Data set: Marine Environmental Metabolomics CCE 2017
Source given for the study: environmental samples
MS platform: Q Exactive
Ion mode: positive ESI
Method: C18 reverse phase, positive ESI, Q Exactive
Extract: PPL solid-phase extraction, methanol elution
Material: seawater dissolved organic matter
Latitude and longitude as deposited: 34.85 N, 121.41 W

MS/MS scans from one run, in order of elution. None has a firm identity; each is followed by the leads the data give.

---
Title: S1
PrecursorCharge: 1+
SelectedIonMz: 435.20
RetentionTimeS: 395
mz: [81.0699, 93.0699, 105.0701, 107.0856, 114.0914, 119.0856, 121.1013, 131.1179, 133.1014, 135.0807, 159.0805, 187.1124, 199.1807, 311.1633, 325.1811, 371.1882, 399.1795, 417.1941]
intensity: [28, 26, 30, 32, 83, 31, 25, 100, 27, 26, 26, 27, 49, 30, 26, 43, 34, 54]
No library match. Formula: undetermined. Small ions: 135.0807 C9H11O+, 131.1179 C6H15N2O+, 121.1013 C9H13+, 119.0856 C9H11+, 114.0914 C6H12NO+, 107.0856 C8H11+, 105.0701 C8H9+, 93.0699 C7H9+, 81.0699 C6H9+.

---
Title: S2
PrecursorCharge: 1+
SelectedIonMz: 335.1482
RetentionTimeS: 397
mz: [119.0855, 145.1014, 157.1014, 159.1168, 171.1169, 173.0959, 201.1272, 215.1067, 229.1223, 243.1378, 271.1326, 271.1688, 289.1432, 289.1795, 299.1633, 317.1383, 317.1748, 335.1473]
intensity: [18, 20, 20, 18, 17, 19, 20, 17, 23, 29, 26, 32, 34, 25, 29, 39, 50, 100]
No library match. Formula: undetermined. Small ions: 171.1169 C13H15+, 159.1168 C12H15+, 119.0855 C9H11+.

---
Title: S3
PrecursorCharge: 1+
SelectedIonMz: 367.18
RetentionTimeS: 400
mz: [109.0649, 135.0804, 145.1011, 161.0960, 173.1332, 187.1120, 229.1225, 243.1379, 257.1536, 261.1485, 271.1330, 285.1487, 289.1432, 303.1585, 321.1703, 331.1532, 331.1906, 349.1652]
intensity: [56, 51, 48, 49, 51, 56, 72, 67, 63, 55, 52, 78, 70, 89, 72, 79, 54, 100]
Likely calcium adduct ion: CaC18H31O5+. (p = 0.54)

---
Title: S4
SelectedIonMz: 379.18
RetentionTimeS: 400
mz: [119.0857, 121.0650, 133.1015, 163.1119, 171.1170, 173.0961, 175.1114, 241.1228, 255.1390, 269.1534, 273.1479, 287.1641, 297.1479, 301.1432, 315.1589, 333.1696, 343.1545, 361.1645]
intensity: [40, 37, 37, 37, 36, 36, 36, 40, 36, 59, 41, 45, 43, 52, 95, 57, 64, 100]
Likely calcium adduct ion: CaC16H34NO4Cl+. (p = 0.54)

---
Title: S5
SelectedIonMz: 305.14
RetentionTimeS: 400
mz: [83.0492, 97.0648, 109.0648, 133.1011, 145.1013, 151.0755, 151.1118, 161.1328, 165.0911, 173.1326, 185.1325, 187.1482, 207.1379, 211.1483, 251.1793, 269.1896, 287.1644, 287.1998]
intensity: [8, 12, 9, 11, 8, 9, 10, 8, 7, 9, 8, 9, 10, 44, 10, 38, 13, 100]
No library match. Formula: undetermined. Small ions: 173.1326 C13H17+, 165.0911 C10H13O2+, 161.1328 C12H17+, 151.1118 C10H15O+, 151.0755 C9H11O2+, 109.0648 C7H9O+, 97.0648 C6H9O+, 83.0492 C5H7O+.

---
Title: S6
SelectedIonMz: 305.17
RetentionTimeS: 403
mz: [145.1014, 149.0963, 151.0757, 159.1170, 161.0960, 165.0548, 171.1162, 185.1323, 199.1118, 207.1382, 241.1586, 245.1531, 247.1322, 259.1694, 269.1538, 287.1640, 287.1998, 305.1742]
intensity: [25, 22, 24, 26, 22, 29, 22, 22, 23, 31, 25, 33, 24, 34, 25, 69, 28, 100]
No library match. Formula: undetermined. Small ions: 159.1170 C12H15+, 149.0963 C10H13O+.

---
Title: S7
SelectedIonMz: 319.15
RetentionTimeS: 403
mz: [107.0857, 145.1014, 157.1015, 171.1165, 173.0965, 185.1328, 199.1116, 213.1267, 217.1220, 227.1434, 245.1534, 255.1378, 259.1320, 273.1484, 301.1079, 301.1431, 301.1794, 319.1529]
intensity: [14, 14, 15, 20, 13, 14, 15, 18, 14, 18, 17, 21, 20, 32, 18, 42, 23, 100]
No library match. Formula: undetermined. Small ions: 107.0857 C8H11+.

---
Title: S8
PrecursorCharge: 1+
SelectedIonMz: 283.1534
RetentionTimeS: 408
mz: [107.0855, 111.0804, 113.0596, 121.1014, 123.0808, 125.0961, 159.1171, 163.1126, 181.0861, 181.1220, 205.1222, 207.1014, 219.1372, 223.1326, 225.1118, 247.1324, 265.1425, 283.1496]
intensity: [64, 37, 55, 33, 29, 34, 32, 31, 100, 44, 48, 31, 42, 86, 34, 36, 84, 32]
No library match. Formula: undetermined. Small ions: 159.1171 C12H15+, 125.0961 C8H13O+, 123.0808 C8H11O+, 121.1014 C9H13+, 113.0596 C6H9O2+, 111.0804 C7H11O+, 107.0855 C8H11+.

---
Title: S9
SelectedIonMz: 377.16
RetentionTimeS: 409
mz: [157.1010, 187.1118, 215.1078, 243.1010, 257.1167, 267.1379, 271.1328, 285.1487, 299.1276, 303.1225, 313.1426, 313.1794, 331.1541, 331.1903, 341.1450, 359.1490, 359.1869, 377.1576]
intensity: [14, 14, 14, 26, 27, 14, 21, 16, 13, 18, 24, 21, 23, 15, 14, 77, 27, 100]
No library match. Formula: undetermined.

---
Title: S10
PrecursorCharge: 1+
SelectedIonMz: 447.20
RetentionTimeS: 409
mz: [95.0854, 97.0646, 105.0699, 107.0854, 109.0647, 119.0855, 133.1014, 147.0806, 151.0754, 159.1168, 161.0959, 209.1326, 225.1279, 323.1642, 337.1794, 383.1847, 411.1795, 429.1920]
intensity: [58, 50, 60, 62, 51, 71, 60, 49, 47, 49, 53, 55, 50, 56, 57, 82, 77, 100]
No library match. Formula: undetermined. Small ions: 159.1168 C12H15+, 151.0754 C9H11O2+, 119.0855 C9H11+, 109.0647 C7H9O+, 107.0854 C8H11+, 105.0699 C8H9+, 97.0646 C6H9O+, 95.0854 C7H11+.

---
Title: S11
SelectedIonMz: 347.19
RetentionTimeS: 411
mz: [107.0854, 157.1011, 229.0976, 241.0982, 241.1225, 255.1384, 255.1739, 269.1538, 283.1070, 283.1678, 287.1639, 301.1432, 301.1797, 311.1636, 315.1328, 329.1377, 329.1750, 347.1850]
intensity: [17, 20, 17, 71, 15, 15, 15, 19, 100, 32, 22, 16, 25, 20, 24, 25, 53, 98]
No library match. Formula: undetermined. Small ions: 107.0854 C8H11+.

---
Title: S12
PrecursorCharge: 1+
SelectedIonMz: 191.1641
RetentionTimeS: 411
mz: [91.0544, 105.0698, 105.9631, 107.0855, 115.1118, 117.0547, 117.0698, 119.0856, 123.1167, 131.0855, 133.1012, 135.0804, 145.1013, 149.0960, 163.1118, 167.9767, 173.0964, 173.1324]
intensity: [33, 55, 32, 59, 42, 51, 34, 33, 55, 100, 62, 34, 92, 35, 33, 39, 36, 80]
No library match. Formula: undetermined. Small ions: 115.1118 C7H15O+.

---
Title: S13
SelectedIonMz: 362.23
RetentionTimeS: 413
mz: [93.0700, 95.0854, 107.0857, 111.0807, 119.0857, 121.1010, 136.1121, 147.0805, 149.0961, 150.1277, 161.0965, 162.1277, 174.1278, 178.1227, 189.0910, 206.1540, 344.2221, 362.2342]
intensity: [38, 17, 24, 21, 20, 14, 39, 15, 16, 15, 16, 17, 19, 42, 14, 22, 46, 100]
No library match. Formula: undetermined. Small ions: 162.1277 C11H16N+, 150.1277 C10H16N+, 149.0961 C10H13O+, 136.1121 C9H14N+, 121.1010 C9H13+, 119.0857 C9H11+, 111.0807 C7H11O+, 107.0857 C8H11+, 95.0854 C7H11+, 93.0700 C7H9+.

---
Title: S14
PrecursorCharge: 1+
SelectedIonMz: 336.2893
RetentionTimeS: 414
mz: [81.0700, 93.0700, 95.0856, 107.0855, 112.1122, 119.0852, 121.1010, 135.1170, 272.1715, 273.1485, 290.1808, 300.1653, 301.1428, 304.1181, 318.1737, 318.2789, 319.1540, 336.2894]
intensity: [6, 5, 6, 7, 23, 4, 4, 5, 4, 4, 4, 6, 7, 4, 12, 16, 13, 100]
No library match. Formula: undetermined. Small ions: 135.1170 C10H15+, 121.1010 C9H13+, 119.0852 C9H11+, 112.1122 C7H14N+, 107.0855 C8H11+, 95.0856 C7H11+, 93.0700 C7H9+, 81.0700 C6H9+.

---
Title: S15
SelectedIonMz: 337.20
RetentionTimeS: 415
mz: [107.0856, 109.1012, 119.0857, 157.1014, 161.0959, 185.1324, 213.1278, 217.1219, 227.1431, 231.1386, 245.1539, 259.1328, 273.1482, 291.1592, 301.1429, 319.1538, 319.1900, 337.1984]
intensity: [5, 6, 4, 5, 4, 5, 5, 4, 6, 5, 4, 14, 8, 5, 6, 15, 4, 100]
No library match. Formula: undetermined. Small ions: 119.0857 C9H11+, 109.1012 C8H13+, 107.0856 C8H11+.

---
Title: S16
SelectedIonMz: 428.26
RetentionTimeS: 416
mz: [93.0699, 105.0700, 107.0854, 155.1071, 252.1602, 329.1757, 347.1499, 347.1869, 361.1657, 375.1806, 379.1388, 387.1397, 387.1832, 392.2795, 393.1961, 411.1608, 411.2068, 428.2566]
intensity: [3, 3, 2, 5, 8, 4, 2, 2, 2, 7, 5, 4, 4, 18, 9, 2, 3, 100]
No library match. Formula: undetermined. Small ions: 155.1071 C9H15O2+, 107.0854 C8H11+, 105.0700 C8H9+, 93.0699 C7H9+.

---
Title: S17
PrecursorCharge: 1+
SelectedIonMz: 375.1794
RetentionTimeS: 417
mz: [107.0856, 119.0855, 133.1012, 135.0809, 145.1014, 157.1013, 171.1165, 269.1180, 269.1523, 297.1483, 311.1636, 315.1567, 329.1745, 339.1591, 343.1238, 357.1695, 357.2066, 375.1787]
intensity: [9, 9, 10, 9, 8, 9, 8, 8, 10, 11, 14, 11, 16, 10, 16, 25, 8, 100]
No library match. Formula: undetermined. Small ions: 171.1165 C13H15+, 135.0809 C9H11O+, 119.0855 C9H11+, 107.0856 C8H11+.

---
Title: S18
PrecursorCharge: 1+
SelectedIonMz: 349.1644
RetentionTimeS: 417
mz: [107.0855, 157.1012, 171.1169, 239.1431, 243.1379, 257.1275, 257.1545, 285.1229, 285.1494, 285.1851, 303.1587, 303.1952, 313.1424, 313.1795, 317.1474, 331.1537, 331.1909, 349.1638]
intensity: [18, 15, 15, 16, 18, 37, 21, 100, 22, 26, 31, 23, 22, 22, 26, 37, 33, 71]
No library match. Formula: undetermined. Small ions: 171.1169 C13H15+, 107.0855 C8H11+.

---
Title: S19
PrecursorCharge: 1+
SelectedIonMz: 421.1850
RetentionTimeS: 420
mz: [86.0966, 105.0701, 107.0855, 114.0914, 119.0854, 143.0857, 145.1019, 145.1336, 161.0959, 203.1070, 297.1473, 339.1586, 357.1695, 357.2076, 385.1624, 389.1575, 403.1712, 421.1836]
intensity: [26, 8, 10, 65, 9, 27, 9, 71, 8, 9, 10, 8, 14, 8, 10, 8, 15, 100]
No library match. Formula: undetermined. Small ions: 145.1336 C7H17N2O+, 143.0857 C11H11+, 119.0854 C9H11+, 114.0914 C6H12NO+, 107.0855 C8H11+, 105.0701 C8H9+, 86.0966 C5H12N+. Commonly read as 86.0966 (leucine or isoleucine immonium), though other structures fit.

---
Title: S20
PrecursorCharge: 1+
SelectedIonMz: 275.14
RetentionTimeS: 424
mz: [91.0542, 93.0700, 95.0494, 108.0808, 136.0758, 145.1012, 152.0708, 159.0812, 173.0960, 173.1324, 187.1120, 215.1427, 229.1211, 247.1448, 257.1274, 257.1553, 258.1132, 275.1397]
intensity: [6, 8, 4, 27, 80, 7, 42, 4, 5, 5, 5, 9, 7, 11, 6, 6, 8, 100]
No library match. Formula: undetermined. Small ions: 173.1324 C13H17+, 152.0708 C8H10NO2+, 136.0758 C8H10NO+, 108.0808 C7H10N+, 95.0494 C6H7O+, 93.0700 C7H9+, 91.0542 C7H7+. Commonly read as 136.0758 (tyrosine immonium), though other structures fit.

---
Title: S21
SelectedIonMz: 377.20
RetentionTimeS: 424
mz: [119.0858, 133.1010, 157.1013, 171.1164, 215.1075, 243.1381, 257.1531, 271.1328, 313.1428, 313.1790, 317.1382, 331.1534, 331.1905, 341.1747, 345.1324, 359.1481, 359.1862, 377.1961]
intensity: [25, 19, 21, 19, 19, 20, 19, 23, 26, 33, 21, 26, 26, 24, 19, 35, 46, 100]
Likely calcium adduct ion: CaC17H36NO3Cl+. (p = 0.52)

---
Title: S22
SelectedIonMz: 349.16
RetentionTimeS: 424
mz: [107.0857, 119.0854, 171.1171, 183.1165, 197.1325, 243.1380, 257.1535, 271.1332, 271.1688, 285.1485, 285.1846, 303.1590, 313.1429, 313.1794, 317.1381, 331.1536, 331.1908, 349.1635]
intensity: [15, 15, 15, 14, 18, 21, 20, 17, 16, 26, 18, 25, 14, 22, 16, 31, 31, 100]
Likely calcium adduct ion: CaC14H31NO4S+. (p = 0.56)

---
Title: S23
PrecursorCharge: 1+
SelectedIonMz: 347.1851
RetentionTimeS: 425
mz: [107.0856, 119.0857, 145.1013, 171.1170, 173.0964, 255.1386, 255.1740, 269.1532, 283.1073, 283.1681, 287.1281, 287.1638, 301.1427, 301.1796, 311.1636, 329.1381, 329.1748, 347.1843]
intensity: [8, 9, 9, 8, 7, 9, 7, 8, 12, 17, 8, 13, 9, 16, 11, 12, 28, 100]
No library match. Formula: undetermined. Small ions: 171.1170 C13H15+, 119.0857 C9H11+, 107.0856 C8H11+.

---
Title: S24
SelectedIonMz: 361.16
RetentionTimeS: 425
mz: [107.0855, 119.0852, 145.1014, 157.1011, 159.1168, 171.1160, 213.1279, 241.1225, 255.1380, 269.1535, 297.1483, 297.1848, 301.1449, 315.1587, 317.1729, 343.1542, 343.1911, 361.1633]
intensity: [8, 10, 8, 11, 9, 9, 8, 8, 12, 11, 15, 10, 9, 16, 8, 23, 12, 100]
Likely calcium adduct ion: CaC15H31NO4S+. (p = 0.56)

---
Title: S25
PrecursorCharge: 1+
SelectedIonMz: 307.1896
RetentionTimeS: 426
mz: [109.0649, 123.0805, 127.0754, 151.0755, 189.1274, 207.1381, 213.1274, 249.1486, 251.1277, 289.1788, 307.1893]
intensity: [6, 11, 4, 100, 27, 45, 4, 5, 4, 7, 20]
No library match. Formula: undetermined. Small ions: 151.0755 C9H11O2+, 123.0805 C8H11O+, 109.0649 C7H9O+.
